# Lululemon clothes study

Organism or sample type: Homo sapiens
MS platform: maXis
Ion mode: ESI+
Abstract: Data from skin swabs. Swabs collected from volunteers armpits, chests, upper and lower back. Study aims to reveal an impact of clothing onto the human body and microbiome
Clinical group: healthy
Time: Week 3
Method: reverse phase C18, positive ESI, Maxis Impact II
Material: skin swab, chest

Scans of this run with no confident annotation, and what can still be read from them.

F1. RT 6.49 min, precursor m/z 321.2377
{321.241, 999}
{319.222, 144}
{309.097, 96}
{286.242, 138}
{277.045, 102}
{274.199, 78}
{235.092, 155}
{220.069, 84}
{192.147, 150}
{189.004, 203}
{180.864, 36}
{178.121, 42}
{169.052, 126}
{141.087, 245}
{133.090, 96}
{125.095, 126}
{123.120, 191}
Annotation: Tentative composition C18H34NaO3+. This ion alone may not settle the call.

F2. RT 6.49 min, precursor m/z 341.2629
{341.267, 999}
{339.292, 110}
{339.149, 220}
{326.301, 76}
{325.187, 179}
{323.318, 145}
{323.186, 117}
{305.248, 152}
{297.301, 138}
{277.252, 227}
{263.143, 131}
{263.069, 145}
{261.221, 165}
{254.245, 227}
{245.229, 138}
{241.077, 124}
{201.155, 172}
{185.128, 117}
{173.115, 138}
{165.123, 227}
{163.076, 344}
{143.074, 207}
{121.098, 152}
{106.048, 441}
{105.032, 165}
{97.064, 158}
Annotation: Tentative composition C18H38NaO4+. This ion alone may not settle the call.

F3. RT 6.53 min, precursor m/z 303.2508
{301.167, 98}
{301.134, 98}
{287.147, 124}
{286.279, 82}
{286.241, 200}
{285.241, 704} (C17H33O3+ (loss of H2O))
{285.198, 95}
{267.229, 105}
{253.943, 86}
{247.225, 120} (C14H31O3+ (loss of C3H4O))
{234.002, 86}
{229.213, 143}
{211.205, 999} (C14H27O+ (loss of C3H8O3))
{201.126, 79}
{201.028, 95}
{193.197, 82} (C14H25+)
{190.010, 92}
{161.006, 86}
{149.008, 86}
{141.165, 162} (C10H21+)
{137.134, 98} (C10H17+)
{122.103, 101}
{114.063, 238}
{113.133, 89} (C8H17+)
{113.059, 647} (C6H9O2+)
{112.106, 114}
{111.115, 92} (C8H15+)
{110.110, 79}
{109.132, 92}
{109.099, 266}
{97.099, 105}
{96.091, 79}
{96.025, 89}
{95.087, 282} (C7H11+)
{83.082, 89}
{81.069, 92} (C6H9+)
Annotation: Likely the lipid MG 14:0 (C17H34O4, [M+H]+).

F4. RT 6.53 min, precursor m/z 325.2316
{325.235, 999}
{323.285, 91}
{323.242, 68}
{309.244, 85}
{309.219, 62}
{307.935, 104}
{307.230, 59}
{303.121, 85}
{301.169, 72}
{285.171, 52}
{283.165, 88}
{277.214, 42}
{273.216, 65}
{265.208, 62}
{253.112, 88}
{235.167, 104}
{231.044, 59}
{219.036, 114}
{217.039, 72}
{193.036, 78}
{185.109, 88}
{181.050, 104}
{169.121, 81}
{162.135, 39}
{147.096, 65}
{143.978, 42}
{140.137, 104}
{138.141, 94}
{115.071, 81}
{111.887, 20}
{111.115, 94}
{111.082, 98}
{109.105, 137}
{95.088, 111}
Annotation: Tentative composition C17H34NaO4+. This ion alone may not settle the call.

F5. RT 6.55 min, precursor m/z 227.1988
{227.202, 260} (C14H27O2+ precursor)
{211.107, 106}
{210.154, 197}
{209.189, 507} (C14H25O+ (loss of H2O))
{209.160, 114}
{192.186, 122}
{191.180, 999} (C14H23+ (loss of 2 H2O))
{173.125, 114}
{172.141, 114}
{167.187, 161}
{157.122, 106} (C9H17O2+ (loss of C5H10))
{156.089, 122}
{151.148, 110} (C11H19+ (loss of C3H8O2))
{149.131, 201} (C11H17+ (loss of C3H10O2))
{143.074, 134}
{139.112, 130} (C9H15O+ (loss of C5H12O))
{135.115, 185}
{135.041, 126}
{129.088, 173}
{125.132, 122} (C9H17+)
{125.092, 177}
{123.117, 126} (C9H15+)
{121.103, 142} (C9H13+)
{115.077, 236} (C6H11O2+)
{111.116, 114} (C8H15+)
{109.101, 142} (C8H13+)
{107.086, 102} (C8H11+)
{107.068, 118}
{105.034, 134}
{99.115, 106}
{99.071, 118}
{97.066, 126} (C6H9O+)
{95.082, 122}
{94.073, 102}
{93.072, 157} (C7H9+)
{85.104, 122}
Annotation: Tentative composition C14H27O2+.
Structure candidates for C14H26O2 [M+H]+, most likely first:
- delta-Tetradecalactone, CCCCCCCCCC1CCCC(=O)O1 25%
- not listed 75%

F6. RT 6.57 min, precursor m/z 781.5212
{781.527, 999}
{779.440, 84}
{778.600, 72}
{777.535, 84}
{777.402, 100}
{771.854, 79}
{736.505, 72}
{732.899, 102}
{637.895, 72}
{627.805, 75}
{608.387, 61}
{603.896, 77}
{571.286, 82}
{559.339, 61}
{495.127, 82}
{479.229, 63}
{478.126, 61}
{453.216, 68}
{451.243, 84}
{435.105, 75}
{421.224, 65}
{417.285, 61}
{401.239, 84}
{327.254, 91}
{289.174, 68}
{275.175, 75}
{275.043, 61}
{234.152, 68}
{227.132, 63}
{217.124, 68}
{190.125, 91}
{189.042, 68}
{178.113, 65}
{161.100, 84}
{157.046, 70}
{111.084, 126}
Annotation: Tentative composition C38H78NaO14+. This ion alone may not settle the call.

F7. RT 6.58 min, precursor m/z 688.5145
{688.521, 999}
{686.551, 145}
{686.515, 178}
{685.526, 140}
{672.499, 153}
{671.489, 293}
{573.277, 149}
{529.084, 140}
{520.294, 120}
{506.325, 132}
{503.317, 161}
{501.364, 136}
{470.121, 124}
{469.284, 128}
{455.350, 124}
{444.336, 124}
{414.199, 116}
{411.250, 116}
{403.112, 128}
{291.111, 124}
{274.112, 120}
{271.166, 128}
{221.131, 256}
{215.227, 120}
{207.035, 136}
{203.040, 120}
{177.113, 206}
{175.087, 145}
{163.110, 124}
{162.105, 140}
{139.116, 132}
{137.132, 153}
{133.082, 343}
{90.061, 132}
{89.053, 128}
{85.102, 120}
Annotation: Tentative composition C34H74NO12+. This scan alone may not settle the call.

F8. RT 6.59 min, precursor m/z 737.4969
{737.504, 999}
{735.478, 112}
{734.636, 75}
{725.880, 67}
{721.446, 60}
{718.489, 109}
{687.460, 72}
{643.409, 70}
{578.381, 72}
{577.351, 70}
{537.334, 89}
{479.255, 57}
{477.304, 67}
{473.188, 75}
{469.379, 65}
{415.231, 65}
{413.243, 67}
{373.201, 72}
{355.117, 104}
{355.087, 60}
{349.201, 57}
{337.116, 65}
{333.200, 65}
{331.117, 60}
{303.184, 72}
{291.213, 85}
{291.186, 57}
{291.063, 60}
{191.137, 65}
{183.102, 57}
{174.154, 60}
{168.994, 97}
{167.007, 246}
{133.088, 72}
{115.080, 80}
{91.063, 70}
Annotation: Tentative composition C36H74NaO13+. This ion alone may not settle the call.
